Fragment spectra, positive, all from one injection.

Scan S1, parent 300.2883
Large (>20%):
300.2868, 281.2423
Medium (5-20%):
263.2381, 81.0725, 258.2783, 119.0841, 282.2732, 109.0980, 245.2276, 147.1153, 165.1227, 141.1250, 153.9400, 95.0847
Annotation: Losses from the precursor: C2H2O to 258.2783. Fragment formulas: 258.2783 C16H36NO+, 147.1153 C11H15+, 119.0841 C9H11+, 95.0847 C7H11+. Ion formula probably C18H38NO2+. RT = 8.9 min

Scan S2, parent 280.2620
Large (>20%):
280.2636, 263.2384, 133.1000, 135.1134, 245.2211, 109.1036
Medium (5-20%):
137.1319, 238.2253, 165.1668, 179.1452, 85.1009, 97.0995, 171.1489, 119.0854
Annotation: Fragments: 137.1319 C10H17+, 133.1000 C10H13+, 119.0854 C9H11+, 85.1009 C6H13+. Composition C18H34NO+; not identified further. RT = 8.9 min

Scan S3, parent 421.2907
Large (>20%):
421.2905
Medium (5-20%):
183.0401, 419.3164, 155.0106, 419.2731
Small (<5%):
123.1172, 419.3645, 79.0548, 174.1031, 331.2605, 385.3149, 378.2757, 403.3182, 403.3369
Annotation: Losses from the precursor: HCl to 385.3149. Low-mass fragments fit 123.1172 C9H15+, 79.0548 C6H7+. No formula scored well. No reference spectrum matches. RT = 8.9 min

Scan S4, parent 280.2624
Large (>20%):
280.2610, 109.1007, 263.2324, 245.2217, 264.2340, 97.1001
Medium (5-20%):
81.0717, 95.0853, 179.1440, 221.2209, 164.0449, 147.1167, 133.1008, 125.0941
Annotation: Assigned ions: 147.1167 C11H15+, 109.1007 C8H13+, 97.1001 C7H13+, 95.0853 C7H11+. A weak lead: FA 18:2 amide, C18H33NO, [M+H]+. RT = 8.9 min

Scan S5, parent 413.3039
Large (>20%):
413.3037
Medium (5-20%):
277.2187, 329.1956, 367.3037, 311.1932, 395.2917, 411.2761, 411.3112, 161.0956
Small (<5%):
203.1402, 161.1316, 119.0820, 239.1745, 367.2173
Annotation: Losses from the precursor: H2O to 395.2917. Fragments: 395.2917 C27H39O2+, 161.1316 C12H17+, 161.0956 C11H13O+. Ion formula probably C27H41O3+. RT = 8.9 min

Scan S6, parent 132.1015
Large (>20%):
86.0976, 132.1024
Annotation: Ion formula probably C6H14NO2+. A better scan would help confirm this. RT = 8.9 min

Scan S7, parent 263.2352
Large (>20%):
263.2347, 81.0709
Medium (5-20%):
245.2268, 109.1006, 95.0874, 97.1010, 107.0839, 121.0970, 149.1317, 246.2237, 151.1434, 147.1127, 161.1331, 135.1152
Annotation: Main product ions: 245.2268 C18H29+, 149.1317 C11H17+, 135.1152 C10H15+, 109.1006 C8H13+, 107.0839 C8H11+, 97.1010 C7H13+. Composition C18H31O+; not identified further. Possibly formed in the source. RT = 8.9 min

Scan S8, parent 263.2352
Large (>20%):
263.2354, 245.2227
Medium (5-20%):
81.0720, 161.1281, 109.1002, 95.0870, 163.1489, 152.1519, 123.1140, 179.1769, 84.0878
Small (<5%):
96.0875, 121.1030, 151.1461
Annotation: Composition C18H31O+; not identified further. A better scan would help confirm this. RT = 9.0 min

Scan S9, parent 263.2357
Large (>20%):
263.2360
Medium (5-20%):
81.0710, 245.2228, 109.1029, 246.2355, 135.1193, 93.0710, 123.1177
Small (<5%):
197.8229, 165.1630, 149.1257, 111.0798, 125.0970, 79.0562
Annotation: Composition C18H31O+; not identified further. A better scan would help confirm this. RT = 9.0 min

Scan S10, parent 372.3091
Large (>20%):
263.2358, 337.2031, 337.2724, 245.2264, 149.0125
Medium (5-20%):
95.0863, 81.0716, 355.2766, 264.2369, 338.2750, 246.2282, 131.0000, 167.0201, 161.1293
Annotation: Losses from the precursor: H2O + NH3 to 337.2724. A weak lead: MG 18:2, C21H38O4, [M+NH4]+. A better scan would help confirm this. RT = 9.0 min

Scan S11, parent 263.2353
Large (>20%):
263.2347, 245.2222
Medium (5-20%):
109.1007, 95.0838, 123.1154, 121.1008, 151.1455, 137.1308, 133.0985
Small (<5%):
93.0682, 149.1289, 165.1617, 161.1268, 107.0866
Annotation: Composition C18H31O+; not identified further. A better scan would help confirm this. RT = 9.0 min

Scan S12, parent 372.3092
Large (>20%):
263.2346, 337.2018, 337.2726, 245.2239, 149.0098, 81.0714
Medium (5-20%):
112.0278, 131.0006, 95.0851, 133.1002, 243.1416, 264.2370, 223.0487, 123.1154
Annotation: Losses from the precursor: H2O + NH3 to 337.2726. Fragments: 337.2726 C21H37O3+, 263.2346 C18H31O+. Likely formula C21H38O4 ([M+NH4]+, ion C21H42NO4+). RT = 9.0 min

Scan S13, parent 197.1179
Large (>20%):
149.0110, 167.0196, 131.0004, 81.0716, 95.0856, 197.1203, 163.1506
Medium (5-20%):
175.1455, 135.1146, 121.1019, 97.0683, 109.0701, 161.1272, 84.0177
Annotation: Low-mass fragments fit 95.0856 C7H11+. No formula scored well. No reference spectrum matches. RT = 9.0 min

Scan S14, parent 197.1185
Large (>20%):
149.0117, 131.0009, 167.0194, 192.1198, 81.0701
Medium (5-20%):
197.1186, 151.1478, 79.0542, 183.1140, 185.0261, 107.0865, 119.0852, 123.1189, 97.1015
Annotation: Low-mass fragments fit 119.0852 C9H11+, 97.1015 C7H13+, 81.0701 C6H9+, 79.0542 C6H7+. No formula scored well. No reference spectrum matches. RT = 9.0 min

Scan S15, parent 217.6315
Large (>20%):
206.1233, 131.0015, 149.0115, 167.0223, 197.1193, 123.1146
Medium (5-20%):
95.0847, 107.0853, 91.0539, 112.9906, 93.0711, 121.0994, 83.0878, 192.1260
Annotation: No formula scored well. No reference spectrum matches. RT = 9.0 min

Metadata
Organism or sample type: Mus musculus
Instrument: maXis
Preparation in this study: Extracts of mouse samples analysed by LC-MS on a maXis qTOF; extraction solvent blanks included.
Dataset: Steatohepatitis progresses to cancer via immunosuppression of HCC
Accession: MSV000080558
